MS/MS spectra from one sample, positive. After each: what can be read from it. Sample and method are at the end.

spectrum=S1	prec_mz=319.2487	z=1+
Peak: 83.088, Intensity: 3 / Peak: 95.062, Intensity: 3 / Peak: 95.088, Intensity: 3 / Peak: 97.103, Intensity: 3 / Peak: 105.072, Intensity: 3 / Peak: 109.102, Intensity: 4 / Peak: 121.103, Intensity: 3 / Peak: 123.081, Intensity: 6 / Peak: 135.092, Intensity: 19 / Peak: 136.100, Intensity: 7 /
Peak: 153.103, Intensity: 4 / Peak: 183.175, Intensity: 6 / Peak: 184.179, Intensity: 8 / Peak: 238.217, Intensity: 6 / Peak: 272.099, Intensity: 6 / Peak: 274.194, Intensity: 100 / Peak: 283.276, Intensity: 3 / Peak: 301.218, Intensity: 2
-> Fragments with one fitting formula: 135.092 C8H11N2+. Elutes at 406 s.

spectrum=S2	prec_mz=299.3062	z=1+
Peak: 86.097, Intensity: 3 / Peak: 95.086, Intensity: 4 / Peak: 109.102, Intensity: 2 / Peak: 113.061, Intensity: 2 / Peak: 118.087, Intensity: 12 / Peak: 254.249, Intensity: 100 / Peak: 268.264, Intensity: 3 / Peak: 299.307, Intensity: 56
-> Best ion formula, uncertain: C18H39N2O+. Elutes at 407 s.
Fragment ions: m/z 299.307 precursor; m/z 254.249 C16H32NO+ (C2H7N lost)

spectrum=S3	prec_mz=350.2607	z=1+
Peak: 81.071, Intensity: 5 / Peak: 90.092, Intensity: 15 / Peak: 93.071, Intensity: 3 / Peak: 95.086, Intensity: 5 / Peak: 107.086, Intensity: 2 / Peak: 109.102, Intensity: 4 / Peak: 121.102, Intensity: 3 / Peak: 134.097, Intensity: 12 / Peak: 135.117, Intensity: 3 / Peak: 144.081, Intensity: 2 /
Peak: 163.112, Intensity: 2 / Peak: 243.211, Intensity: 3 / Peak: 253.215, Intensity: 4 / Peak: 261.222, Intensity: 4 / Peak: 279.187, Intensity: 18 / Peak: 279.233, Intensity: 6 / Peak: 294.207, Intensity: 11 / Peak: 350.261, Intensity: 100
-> Fragments with one fitting formula: 144.081 C10H10N+, 135.117 C10H15+, 134.097 C9H12N+, 121.102 C9H13+, 109.102 C8H13+, 107.086 C8H11+, 95.086 C7H11+, 93.071 C7H9+, 90.092 C4H12NO+, 81.071 C6H9+. Elutes at 408 s.

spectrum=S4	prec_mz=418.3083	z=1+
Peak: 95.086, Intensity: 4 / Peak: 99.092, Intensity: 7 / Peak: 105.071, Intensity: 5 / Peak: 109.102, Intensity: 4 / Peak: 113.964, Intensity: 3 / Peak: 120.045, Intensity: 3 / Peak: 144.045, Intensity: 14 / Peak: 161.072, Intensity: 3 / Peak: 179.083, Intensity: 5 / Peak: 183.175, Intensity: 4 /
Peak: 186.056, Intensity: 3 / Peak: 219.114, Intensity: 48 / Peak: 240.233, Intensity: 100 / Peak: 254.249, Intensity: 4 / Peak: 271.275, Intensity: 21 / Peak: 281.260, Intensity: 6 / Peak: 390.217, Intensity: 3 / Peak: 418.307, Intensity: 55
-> Best ion formula, uncertain: C24H40N3O3+. Elutes at 410 s.
Fragment ions: m/z 418.307 precursor; m/z 281.260 C17H33N2O+; m/z 271.275 C16H35N2O+; m/z 254.249 C16H32NO+; m/z 240.233 C15H30NO+; m/z 219.114 C12H15N2O2+; m/z 179.083 C9H11N2O2+; m/z 144.045 C9H6NO+; m/z 105.071 C8H9+; m/z 99.092 C5H11N2+; m/z 95.086 C7H11+

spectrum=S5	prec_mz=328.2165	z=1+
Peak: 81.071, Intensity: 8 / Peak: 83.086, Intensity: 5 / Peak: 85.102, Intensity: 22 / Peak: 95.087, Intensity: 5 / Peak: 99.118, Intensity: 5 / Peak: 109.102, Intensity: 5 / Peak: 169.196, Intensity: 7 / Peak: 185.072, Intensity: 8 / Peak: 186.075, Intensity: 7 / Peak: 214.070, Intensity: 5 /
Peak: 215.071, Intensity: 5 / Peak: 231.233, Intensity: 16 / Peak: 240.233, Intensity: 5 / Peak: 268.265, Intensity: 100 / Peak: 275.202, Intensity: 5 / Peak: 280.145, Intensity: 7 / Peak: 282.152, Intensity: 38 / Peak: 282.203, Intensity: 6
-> Fragments with one fitting formula: 169.196 C12H25+, 109.102 C8H13+, 95.087 C7H11+, 85.102 C6H13+, 83.086 C6H11+, 81.071 C6H9+. Elutes at 411 s.

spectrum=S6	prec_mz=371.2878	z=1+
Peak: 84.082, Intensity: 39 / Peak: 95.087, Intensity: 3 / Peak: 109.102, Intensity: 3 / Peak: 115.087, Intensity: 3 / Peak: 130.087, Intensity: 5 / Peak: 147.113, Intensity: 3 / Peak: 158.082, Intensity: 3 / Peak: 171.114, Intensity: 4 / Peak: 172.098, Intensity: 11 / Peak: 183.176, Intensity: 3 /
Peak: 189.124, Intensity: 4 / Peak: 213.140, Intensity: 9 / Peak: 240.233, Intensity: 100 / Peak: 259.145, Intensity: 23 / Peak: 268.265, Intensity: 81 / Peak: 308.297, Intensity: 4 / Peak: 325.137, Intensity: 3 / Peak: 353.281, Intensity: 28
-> Fragments with one fitting formula: 130.087 C6H12NO2+, 84.082 C5H10N+. Elutes at 411 s.

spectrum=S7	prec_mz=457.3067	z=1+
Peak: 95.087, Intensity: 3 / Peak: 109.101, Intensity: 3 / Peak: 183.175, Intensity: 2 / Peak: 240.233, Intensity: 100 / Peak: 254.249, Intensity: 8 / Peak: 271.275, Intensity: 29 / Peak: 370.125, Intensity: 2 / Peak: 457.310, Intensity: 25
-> Formula candidates: C27H41N2O4+ (76% of fragment height). Elutes at 415 s.

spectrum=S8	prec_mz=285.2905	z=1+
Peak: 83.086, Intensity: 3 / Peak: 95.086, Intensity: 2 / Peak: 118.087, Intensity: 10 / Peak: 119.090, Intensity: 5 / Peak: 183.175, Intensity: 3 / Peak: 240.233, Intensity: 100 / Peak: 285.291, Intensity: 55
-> [M+H]+ of C17H36N2O; probably N-[3-(Dimethylamino)propyl]dodecanamide, CCCCCCCCCCCC(=O)NCCCN(C)C or a near isomer. Class: Fatty Acyls. Elutes at 415 s.
Fragment ions: m/z 285.291 precursor; m/z 240.233 C15H30NO+ (C2H7N lost)
Candidates for C17H36N2O [M+H]+, with the chance of each: N-[3-(Dimethylamino)propyl]dodecanamide, CCCCCCCCCCCC(=O)NCCCN(C)C: 0.86; not listed: 0.14

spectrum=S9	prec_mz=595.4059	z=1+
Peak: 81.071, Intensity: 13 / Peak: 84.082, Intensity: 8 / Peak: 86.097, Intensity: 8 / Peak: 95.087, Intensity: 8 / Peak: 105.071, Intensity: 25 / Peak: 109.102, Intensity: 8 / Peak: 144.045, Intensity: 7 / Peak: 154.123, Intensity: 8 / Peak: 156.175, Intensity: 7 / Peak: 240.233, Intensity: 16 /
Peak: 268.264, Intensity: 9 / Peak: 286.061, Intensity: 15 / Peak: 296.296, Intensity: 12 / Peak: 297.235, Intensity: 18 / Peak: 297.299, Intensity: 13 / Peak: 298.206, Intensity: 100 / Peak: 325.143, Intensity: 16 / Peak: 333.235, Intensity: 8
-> The ion at 298.206 would be the monomer if this is a proton-bound dimer. Fragments with one fitting formula: 156.175 C10H22N+, 154.123 C9H16NO+, 109.102 C8H13+, 105.071 C8H9+, 95.087 C7H11+, 86.097 C5H12N+, 84.082 C5H10N+, 81.071 C6H9+. Elutes at 419 s.

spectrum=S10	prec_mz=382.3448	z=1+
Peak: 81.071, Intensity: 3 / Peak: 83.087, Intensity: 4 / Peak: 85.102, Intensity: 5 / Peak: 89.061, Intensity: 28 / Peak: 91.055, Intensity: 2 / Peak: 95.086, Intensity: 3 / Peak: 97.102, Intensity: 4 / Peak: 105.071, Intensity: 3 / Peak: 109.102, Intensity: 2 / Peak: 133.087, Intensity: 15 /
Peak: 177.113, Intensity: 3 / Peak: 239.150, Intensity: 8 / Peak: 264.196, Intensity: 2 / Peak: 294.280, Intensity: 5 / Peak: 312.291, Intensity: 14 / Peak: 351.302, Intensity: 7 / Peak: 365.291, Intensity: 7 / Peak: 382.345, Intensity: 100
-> Fragments with one fitting formula: 133.087 C6H13O3+, 109.102 C8H13+, 105.071 C8H9+, 97.102 C7H13+, 95.086 C7H11+, 91.055 C7H7+, 89.061 C4H9O2+, 85.102 C6H13+, 83.087 C6H11+, 81.071 C6H9+. Elutes at 420 s.

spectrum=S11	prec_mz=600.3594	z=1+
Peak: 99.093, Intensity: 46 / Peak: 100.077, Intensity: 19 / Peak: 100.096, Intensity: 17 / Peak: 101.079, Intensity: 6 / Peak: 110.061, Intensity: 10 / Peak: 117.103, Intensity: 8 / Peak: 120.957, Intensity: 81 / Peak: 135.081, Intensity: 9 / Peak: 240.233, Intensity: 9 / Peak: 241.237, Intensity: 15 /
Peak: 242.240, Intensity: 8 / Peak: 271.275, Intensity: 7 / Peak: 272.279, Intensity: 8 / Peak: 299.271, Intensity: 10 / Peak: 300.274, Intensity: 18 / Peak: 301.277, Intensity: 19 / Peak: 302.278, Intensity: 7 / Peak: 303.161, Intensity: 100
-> Fragments with one fitting formula: 135.081 C9H11O+, 117.103 C5H13N2O+, 110.061 C6H8NO+, 100.077 C5H10NO+, 99.093 C5H11N2+. Elutes at 420 s.

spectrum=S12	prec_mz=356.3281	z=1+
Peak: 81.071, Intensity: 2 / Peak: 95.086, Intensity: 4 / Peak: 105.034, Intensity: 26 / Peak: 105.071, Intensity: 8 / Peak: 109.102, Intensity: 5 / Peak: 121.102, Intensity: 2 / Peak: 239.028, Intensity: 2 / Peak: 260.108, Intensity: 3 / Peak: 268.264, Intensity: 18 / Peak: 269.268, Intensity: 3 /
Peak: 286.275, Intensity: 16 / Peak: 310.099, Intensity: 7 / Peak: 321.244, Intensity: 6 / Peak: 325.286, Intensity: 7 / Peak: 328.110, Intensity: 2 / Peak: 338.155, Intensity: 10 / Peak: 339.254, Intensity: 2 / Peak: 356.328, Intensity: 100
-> Ion C20H42N3O2+, likely [M+H]+ of C20H41N3O2; structure open. This scan alone may not settle the call. Elutes at 420 s.
Fragment ions: m/z 356.328 precursor; m/z 325.286 C19H37N2O2+ (CH5N lost); m/z 286.275 C17H36NO2+ (C3H6N2 lost); m/z 268.264 C17H34NO+ (C3H8N2O lost); m/z 121.102 C9H13+; m/z 109.102 C8H13+; m/z 105.071 C8H9+; m/z 105.034 C7H5O+; m/z 95.086 C7H11+; m/z 81.071 C6H9+

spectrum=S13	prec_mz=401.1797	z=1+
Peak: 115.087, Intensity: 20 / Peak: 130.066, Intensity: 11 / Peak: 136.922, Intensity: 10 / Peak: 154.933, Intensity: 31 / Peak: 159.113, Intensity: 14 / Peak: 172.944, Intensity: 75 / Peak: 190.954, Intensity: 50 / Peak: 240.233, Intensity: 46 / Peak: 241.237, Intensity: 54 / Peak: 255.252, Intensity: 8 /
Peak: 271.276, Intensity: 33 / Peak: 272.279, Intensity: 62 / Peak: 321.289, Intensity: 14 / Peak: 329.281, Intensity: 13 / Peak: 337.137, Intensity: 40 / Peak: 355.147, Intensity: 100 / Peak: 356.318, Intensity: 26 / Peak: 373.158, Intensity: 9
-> Fragments with one fitting formula: 130.066 C9H8N+, 115.087 C5H11N2O+. Elutes at 420 s.

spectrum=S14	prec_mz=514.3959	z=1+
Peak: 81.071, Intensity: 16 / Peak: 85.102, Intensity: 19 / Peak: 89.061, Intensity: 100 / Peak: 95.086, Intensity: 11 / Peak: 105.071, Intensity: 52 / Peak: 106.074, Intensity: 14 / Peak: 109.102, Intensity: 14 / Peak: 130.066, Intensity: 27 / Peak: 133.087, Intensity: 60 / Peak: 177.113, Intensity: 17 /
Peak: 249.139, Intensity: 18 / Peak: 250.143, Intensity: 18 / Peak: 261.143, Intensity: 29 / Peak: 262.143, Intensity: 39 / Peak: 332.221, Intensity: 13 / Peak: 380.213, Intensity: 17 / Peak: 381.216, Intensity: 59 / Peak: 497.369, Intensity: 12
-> Best ion formula, uncertain: C25H56NO9+. This scan alone may not settle the call. Elutes at 420 s.
Fragment ions: m/z 177.113 C8H17O4+; m/z 133.087 C6H13O3+; m/z 109.102 C8H13+; m/z 105.071 C8H9+; m/z 95.086 C7H11+; m/z 89.061 C4H9O2+; m/z 85.102 C6H13+; m/z 81.071 C6H9+

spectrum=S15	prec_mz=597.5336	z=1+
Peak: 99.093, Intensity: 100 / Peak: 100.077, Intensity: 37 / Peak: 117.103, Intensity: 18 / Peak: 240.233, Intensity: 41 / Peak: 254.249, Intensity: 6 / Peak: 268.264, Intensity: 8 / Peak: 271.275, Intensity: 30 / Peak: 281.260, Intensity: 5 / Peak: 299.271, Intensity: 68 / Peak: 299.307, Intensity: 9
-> Ion C34H69N4O4+, likely [2M+H]+ of C17H34N2O2; structure open. Another ion of the same compound would help confirm this. Elutes at 421 s.
Fragment ions: m/z 299.307 C18H39N2O+; m/z 299.271 C17H35N2O2+; m/z 281.260 C17H33N2O+; m/z 271.275 C16H35N2O+; m/z 268.264 C17H34NO+; m/z 254.249 C16H32NO+; m/z 240.233 C15H30NO+; m/z 117.103 C5H13N2O+; m/z 100.077 C5H10NO+; m/z 99.093 C5H11N2+

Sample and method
Organisms in the study include: Epicoccum, Bacillus
MS platform: Q Exactive
Preparation in this study: Crude extracts of 1 L cultures grown for 1 week; analysed on a Q Exactive mass spectrometer.
Material: crude extract of culture
Time: 1 week
Dataset: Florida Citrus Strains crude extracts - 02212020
Keywords: citrus
